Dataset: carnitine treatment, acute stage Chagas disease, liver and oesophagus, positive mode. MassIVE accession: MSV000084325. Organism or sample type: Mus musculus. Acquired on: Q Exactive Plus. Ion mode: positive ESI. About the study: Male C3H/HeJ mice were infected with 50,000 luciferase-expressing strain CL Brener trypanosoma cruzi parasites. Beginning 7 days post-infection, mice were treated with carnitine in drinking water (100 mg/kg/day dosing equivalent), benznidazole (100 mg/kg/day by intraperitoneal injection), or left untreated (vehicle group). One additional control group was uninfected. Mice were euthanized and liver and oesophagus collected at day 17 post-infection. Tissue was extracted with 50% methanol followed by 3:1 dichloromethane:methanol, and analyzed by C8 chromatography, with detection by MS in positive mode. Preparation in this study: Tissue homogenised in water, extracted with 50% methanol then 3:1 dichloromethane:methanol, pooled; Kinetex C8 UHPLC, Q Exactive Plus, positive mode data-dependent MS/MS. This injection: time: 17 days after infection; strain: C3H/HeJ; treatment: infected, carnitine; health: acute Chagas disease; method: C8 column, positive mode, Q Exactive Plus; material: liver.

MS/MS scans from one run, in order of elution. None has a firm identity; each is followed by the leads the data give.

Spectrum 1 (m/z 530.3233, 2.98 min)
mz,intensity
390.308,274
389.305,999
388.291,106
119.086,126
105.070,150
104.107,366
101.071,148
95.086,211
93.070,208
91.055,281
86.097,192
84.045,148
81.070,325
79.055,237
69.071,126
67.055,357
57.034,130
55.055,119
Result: Likely formula C27H48NO7P ([M+H]+, ion C27H49NO7P+). Class: Glycerophospholipids.
Peak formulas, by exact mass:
  389.305 C25H41O3+
  119.086 C9H11+
  105.070 C8H9+
  104.107 C5H14NO+
  95.086 C7H11+
  93.070 C7H9+
  91.055 C7H7+
  86.097 C5H12N+
  84.045 C4H6NO+
  81.070 C6H9+
  79.055 C6H7+
  69.071 C5H9+
  67.055 C5H7+
  57.034 C3H5O+
  55.055 C4H7+

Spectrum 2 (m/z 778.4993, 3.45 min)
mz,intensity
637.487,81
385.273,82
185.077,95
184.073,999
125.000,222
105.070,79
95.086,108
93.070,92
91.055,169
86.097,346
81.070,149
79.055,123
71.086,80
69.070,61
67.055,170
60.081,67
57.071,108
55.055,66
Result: Low-mass fragments fit 105.070 C8H9+, 95.086 C7H11+, 93.070 C7H9+, 91.055 C7H7+, 86.097 C5H12N+, 81.070 C6H9+, 79.055 C6H7+, 71.086 C5H11+, 69.070 C5H9+, 67.055 C5H7+, 60.081 C3H10N+, 57.071 C4H9+, 55.055 C4H7+. No confident formula. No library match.

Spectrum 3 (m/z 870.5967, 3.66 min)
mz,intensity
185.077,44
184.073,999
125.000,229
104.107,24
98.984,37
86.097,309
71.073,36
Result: Tentative composition C51H85NO8P+. Class: Glycerophospholipids.
Peak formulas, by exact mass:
  184.073 C5H15NO4P+
  125.000 C2H6O4P+
  86.097 C5H12N+

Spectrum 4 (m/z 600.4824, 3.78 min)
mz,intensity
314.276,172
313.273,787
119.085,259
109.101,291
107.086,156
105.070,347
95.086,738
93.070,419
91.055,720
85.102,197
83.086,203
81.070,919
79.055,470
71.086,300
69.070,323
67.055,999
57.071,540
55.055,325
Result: Candidate ion formulas, none certain: C34H66NO7+ (97% of fragment height). Under C34H66NO7+: peaks explained: 313.273 C19H37O3+, 119.085 C9H11+, 109.101 C8H13+, 107.086 C8H11+, 105.070 C8H9+, 95.086 C7H11+, 93.070 C7H9+, 91.055 C7H7+, 85.102 C6H13+, 83.086 C6H11+, 81.070 C6H9+, 79.055 C6H7+, 71.086 C5H11+, 69.070 C5H9+, 67.055 C5H7+, 57.071 C4H9+, 55.055 C4H7+. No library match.

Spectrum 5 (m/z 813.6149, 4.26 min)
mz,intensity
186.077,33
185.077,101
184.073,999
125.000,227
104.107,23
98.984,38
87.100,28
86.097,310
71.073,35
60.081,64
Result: Low-mass fragments fit 86.097 C5H12N+, 60.081 C3H10N+. No confident formula. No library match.

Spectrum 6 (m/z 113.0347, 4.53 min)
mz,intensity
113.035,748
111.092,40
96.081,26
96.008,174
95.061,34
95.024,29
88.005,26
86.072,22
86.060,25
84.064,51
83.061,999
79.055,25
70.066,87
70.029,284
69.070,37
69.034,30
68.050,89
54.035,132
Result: Ion formula C4H5N2O2+; adduct and structure open.

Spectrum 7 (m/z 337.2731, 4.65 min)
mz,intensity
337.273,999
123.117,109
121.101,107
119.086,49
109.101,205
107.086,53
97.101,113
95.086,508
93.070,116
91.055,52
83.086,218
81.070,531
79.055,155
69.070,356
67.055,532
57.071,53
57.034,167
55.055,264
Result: Likely the lipid MG 18:2 (C21H38O4, [M+H-H2O]+).
Peak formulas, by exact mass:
  337.273 C21H37O3+ (precursor)
  123.117 C9H15+
  121.101 C9H13+
  119.086 C9H11+
  109.101 C8H13+
  107.086 C8H11+
  97.101 C7H13+
  95.086 C7H11+
  93.070 C7H9+
  91.055 C7H7+
  83.086 C6H11+
  81.070 C6H9+
  79.055 C6H7+
  69.070 C5H9+
  67.055 C5H7+
  57.071 C4H9+
  57.034 C3H5O+
  55.055 C4H7+

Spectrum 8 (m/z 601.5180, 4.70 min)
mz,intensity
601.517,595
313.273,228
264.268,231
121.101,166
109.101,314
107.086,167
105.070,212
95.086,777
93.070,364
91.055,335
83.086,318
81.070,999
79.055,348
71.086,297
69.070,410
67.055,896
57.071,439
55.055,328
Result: Likely formula C39H70O5 ([M+H-H2O]+, ion C39H69O4+). Class: Glycerolipids.
Peak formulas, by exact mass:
  601.517 C39H69O4+ (precursor)
  313.273 C19H37O3+
  121.101 C9H13+
  109.101 C8H13+
  107.086 C8H11+
  105.070 C8H9+
  95.086 C7H11+
  93.070 C7H9+
  91.055 C7H7+
  83.086 C6H11+
  81.070 C6H9+
  79.055 C6H7+
  71.086 C5H11+
  69.070 C5H9+
  67.055 C5H7+
  57.071 C4H9+
  55.055 C4H7+

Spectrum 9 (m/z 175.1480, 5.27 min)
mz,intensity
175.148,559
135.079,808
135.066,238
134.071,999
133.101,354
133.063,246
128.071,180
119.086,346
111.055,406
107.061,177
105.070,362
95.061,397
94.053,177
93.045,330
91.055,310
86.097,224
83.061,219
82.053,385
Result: Mass differences fit C3H6 to 133.101, C4H8 to 119.086. Low-mass fragments fit 133.101 C10H13+, 119.086 C9H11+, 105.070 C8H9+, 91.055 C7H7+. No confident formula. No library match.

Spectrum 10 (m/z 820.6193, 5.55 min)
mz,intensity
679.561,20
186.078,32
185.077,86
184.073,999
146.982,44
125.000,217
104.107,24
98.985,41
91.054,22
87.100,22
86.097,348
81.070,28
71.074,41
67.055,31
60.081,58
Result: Likely the lipid PC O-40:6 (C48H86NO7P, [M+H]+).
Peak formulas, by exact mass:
  184.073 C5H15NO4P+
  125.000 C2H6O4P+
  98.985 H4O4P+
  86.097 C5H12N+
  60.081 C3H10N+

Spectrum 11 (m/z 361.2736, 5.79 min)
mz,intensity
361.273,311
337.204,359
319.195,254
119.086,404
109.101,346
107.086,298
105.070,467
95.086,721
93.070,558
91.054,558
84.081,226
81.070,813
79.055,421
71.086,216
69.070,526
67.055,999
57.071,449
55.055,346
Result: Low-mass fragments fit 119.086 C9H11+, 109.101 C8H13+, 107.086 C8H11+, 105.070 C8H9+, 95.086 C7H11+, 93.070 C7H9+, 91.054 C7H7+, 84.081 C5H10N+, 81.070 C6H9+, 79.055 C6H7+, 71.086 C5H11+, 69.070 C5H9+, 67.055 C5H7+, 57.071 C4H9+, 55.055 C4H7+. No confident formula. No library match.

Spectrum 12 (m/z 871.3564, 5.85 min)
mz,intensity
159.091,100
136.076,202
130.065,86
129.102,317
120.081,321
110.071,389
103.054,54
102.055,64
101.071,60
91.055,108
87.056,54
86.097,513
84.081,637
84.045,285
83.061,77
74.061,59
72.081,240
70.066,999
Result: Low-mass fragments fit 159.091 C10H11N2+, 130.065 C9H8N+, 120.081 C8H10N+, 110.071 C5H8N3+, 103.054 C8H7+, 102.055 C4H8NO2+, 101.071 C4H9N2O+, 91.055 C7H7+, 87.056 C3H7N2O+, 86.097 C5H12N+, 84.081 C5H10N+, 84.045 C4H6NO+, 83.061 C4H7N2+, 74.061 C3H8NO+, 72.081 C4H10N+, 70.066 C4H8N+. No confident formula. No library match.

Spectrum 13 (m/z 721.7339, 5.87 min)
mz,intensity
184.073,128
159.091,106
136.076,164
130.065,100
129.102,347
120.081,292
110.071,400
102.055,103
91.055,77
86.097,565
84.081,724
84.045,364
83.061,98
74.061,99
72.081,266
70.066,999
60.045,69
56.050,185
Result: Low-mass fragments fit 159.091 C10H11N2+, 130.065 C9H8N+, 120.081 C8H10N+, 110.071 C5H8N3+, 102.055 C4H8NO2+, 91.055 C7H7+, 86.097 C5H12N+, 84.081 C5H10N+, 84.045 C4H6NO+, 83.061 C4H7N2+, 74.061 C3H8NO+, 72.081 C4H10N+, 70.066 C4H8N+, 60.045 C2H6NO+, 56.050 C3H6N+. Candidate ion formulas, none certain: C50H93N2+ (60% of fragment height). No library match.

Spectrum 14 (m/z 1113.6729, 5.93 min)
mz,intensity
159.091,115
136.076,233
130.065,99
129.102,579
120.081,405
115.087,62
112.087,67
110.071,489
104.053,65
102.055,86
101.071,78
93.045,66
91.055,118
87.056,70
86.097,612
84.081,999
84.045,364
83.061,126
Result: Low-mass fragments fit 159.091 C10H11N2+, 130.065 C9H8N+, 120.081 C8H10N+, 115.087 C5H11N2O+, 112.087 C5H10N3+, 110.071 C5H8N3+, 102.055 C4H8NO2+, 101.071 C4H9N2O+, 93.045 C5H5N2+, 91.055 C7H7+, 87.056 C3H7N2O+, 86.097 C5H12N+, 84.081 C5H10N+, 84.045 C4H6NO+, 83.061 C4H7N2+. No confident formula. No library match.

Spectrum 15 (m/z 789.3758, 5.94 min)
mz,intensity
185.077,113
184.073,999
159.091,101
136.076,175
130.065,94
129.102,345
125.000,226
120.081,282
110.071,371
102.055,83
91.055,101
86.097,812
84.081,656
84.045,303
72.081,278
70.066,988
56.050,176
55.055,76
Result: Low-mass fragments fit 159.091 C10H11N2+, 130.065 C9H8N+, 120.081 C8H10N+, 110.071 C5H8N3+, 102.055 C4H8NO2+, 91.055 C7H7+, 86.097 C5H12N+, 84.081 C5H10N+, 84.045 C4H6NO+, 72.081 C4H10N+, 70.066 C4H8N+, 56.050 C3H6N+, 55.055 C4H7+. No confident formula. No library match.
